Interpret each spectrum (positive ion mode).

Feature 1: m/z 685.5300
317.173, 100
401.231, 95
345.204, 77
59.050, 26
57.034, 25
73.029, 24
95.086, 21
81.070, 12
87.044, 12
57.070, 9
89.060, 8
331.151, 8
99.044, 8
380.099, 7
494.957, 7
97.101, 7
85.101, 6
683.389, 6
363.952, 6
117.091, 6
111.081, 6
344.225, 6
Small ions: 117.091 C6H13O2+, 111.081 C7H11O+, 97.101 C7H13+, 95.086 C7H11+, 89.060 C4H9O2+, 87.044 C4H7O2+, 85.101 C6H13+, 81.070 C6H9+, 73.029 C3H5O2+, 59.050 C3H7O+, 57.070 C4H9+, 57.034 C3H5O+. Formula: undetermined. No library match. Retention time: 7.4 min.

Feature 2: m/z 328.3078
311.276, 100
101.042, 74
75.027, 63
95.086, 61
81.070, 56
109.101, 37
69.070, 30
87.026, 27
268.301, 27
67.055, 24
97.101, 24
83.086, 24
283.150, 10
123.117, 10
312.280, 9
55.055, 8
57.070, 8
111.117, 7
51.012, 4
Small ions: 123.117 C9H15+, 111.117 C8H15+, 109.101 C8H13+, 97.101 C7H13+, 95.086 C7H11+, 83.086 C6H11+, 81.070 C6H9+, 69.070 C5H9+, 67.055 C5H7+, 57.070 C4H9+, 55.055 C4H7+. Formula: undetermined. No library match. Retention time: 7.5 min.

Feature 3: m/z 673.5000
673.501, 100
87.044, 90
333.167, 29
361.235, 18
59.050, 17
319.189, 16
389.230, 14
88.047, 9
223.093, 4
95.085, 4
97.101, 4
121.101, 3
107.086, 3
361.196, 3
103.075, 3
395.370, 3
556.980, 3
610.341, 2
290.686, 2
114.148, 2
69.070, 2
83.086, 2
Small ions: 87.044 C4H7O2+, 59.050 C3H7O+. Formula: undetermined. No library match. Retention time: 7.4 min.

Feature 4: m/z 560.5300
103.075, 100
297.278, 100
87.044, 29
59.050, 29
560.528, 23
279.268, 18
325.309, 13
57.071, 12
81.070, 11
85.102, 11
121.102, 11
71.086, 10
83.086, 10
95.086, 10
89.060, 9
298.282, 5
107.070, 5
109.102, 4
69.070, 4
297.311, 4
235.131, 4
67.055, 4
Small ions: 95.086 C7H11+, 89.060 C4H9O2+, 87.044 C4H7O2+, 85.102 C6H13+, 83.086 C6H11+, 81.070 C6H9+, 71.086 C5H11+, 59.050 C3H7O+, 57.071 C4H9+. Formula: undetermined. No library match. Retention time: 7.4 min.

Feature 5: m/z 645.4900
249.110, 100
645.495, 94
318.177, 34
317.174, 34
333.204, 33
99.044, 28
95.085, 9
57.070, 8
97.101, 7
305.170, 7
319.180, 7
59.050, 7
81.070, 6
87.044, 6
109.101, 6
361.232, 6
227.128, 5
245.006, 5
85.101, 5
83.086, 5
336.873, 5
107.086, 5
Small ions: 109.101 C8H13+, 97.101 C7H13+, 95.085 C7H11+, 87.044 C4H7O2+, 81.070 C6H9+, 59.050 C3H7O+, 57.070 C4H9+. Formula: undetermined. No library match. Retention time: 7.5 min.

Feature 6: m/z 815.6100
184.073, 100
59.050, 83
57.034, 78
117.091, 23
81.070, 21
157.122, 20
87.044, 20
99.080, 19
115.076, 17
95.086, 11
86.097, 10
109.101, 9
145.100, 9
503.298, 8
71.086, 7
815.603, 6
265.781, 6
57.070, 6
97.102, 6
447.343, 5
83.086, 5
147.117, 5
Small ions: 145.100 C11H13+, 115.076 C6H11O2+, 109.101 C8H13+, 97.102 C7H13+, 95.086 C7H11+, 87.044 C4H7O2+, 86.097 C5H12N+, 83.086 C6H11+, 81.070 C6H9+, 71.086 C5H11+, 59.050 C3H7O+, 57.070 C4H9+, 57.034 C3H5O+. Formula: undetermined. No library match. Retention time: 7.4 min.

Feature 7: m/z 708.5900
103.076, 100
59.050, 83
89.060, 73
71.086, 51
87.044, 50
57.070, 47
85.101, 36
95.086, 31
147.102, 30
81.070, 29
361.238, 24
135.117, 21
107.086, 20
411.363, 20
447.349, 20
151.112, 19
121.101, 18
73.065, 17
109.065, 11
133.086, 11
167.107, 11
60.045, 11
Small ions: 151.112 C10H15O+, 135.117 C10H15+, 107.086 C8H11+, 95.086 C7H11+, 89.060 C4H9O2+, 87.044 C4H7O2+, 85.101 C6H13+, 81.070 C6H9+, 73.065 C4H9O+, 71.086 C5H11+, 60.045 C2H6NO+, 59.050 C3H7O+, 57.070 C4H9+. Commonly read as 89.060 (polyethylene glycol unit), though other structures fit. Formula: undetermined. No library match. Retention time: 7.5 min.

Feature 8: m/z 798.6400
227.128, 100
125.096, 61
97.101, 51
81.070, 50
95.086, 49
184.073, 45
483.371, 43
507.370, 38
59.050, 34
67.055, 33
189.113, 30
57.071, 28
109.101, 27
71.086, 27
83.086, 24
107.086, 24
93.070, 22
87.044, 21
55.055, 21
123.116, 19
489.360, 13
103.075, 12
Small ions: 123.116 C9H15+, 109.101 C8H13+, 107.086 C8H11+, 97.101 C7H13+, 95.086 C7H11+, 93.070 C7H9+, 87.044 C4H7O2+, 83.086 C6H11+, 81.070 C6H9+, 71.086 C5H11+, 67.055 C5H7+, 59.050 C3H7O+, 57.071 C4H9+, 55.055 C4H7+. Formula: undetermined. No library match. Retention time: 7.4 min.

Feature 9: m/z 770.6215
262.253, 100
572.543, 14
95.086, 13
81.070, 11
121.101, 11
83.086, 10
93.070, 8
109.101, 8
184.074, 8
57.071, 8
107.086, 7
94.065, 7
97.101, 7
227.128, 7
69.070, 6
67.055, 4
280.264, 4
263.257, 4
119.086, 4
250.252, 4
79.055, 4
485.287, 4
Small ions: 109.101 C8H13+, 107.086 C8H11+, 97.101 C7H13+, 95.086 C7H11+, 94.065 C6H8N+, 93.070 C7H9+, 83.086 C6H11+, 81.070 C6H9+, 69.070 C5H9+, 57.071 C4H9+. Formula: undetermined. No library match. Retention time: 7.5 min.

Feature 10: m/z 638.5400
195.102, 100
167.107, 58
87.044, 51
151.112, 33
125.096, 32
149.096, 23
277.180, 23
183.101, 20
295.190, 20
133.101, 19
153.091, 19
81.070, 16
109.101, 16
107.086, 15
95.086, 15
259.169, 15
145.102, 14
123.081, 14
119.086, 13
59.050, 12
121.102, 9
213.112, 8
Small ions: 145.102 C11H13+, 119.086 C9H11+, 109.101 C8H13+, 107.086 C8H11+, 95.086 C7H11+, 87.044 C4H7O2+, 81.070 C6H9+, 59.050 C3H7O+. Formula: undetermined. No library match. Retention time: 7.4 min.

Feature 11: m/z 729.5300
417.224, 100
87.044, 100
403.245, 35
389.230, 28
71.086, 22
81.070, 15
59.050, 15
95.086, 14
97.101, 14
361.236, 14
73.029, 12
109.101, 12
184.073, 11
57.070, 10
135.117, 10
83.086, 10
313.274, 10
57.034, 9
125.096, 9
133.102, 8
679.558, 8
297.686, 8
Small ions: 135.117 C10H15+, 109.101 C8H13+, 97.101 C7H13+, 95.086 C7H11+, 87.044 C4H7O2+, 83.086 C6H11+, 81.070 C6H9+, 73.029 C3H5O2+, 71.086 C5H11+, 59.050 C3H7O+, 57.070 C4H9+, 57.034 C3H5O+. Formula candidates: C42H74NaO8+ (score 0.08, explains 100%). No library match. Retention time: 7.4 min.

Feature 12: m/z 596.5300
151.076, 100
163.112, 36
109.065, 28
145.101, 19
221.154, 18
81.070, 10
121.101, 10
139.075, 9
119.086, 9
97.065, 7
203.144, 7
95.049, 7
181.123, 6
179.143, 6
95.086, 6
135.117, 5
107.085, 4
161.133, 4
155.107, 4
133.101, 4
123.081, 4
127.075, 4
Small ions: 145.101 C11H13+, 135.117 C10H15+, 119.086 C9H11+, 95.086 C7H11+, 81.070 C6H9+. Formula: undetermined. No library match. Retention time: 7.5 min.

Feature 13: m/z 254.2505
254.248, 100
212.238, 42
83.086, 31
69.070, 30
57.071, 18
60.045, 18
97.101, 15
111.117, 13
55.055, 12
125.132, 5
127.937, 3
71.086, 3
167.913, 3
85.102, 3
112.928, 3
Small ions: 55.055 C4H7+. Formula: undetermined. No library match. Retention time: 7.5 min.

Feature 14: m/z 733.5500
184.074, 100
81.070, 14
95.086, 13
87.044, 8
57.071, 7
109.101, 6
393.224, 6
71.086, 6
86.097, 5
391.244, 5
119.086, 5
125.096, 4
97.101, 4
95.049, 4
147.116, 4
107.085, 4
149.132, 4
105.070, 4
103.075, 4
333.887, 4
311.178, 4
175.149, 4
Ion formula probably C39H78N2O8P+. (p = 0.56). Retention time: 7.4 min.
Assigned peaks: 57.071 C4H9+; 71.086 C5H11+; 81.070 C6H9+; 86.097 C5H12N+; 87.044 C4H7O2+; 95.049 C6H7O+; 95.086 C7H11+; 97.101 C7H13+; 107.085 C8H11+; 109.101 C8H13+; 119.086 C9H11+; 184.074 C5H15NO4P+

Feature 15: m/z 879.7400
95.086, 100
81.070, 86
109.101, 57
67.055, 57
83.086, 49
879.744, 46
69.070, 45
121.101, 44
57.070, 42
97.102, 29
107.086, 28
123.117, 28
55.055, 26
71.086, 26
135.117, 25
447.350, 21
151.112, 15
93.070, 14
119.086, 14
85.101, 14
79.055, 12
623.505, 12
C55H100NaO6+; most likely C55H100O6 as [M+Na]+. No structure assigned. Likely class: Glycerolipids. (p = 0.88). Retention time: 7.4 min.
Assigned peaks: 55.055 C4H7+; 57.070 C4H9+; 67.055 C5H7+; 69.070 C5H9+; 71.086 C5H11+; 79.055 C6H7+; 81.070 C6H9+; 83.086 C6H11+; 85.101 C6H13+; 93.070 C7H9+; 95.086 C7H11+; 97.102 C7H13+; 107.086 C8H11+; 109.101 C8H13+; 119.086 C9H11+; 123.117 C9H15+; 135.117 C10H15+; 151.112 C10H15O+; 447.350 C28H47O4+; 623.505 C39H68NaO4+; 879.744 C55H100NaO6+ (precursor)

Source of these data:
Source: Homo sapiens
Instrument: Q Exactive
Method: C18 positive ESI, Q Exactive
Material: nasal cavity
Extract: ethanol-water (9:1)
Clinical group: healthy
Dataset: Amerindians UrbanizationGradient
Tags: feces, urine, skin, urban
